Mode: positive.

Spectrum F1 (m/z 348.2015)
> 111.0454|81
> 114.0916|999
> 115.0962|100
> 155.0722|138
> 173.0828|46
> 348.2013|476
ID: Low-mass fragments fit 111.0454 C6H7O2+. Ranked ion formulas (unconfirmed): C16H30NO7+ (68% of fragment height). Retention time: 1.5 min.

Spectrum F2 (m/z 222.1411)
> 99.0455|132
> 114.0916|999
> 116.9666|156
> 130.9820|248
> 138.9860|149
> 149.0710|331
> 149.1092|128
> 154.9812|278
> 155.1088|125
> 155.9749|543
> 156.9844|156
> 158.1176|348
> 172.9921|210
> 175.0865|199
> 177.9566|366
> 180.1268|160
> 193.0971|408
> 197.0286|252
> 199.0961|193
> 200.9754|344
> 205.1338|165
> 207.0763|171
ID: Not annotated. Retention time: 0.9 min.

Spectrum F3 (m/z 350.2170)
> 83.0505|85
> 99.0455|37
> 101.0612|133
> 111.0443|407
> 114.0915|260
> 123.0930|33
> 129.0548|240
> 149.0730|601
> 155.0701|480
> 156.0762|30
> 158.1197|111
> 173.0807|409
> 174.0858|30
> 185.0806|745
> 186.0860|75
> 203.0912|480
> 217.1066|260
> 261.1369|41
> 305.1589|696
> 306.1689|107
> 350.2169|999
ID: Losses from the precursor: C2H7N to 305.1589. Low-mass fragments fit 83.0505 C5H7O+. Retention time: 3.0 min.

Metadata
Sample origin: Homo sapiens
Mass spectrometer: Q Exactive
Preparation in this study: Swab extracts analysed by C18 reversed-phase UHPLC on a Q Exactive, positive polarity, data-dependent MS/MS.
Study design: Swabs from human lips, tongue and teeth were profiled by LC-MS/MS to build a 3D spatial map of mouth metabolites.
Method: C18 RP-UHPLC, Q Exactive, positive mode
Material: mouth swab
Dataset: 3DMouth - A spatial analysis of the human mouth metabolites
Tags: Human, Swab, Mouth, Teeth
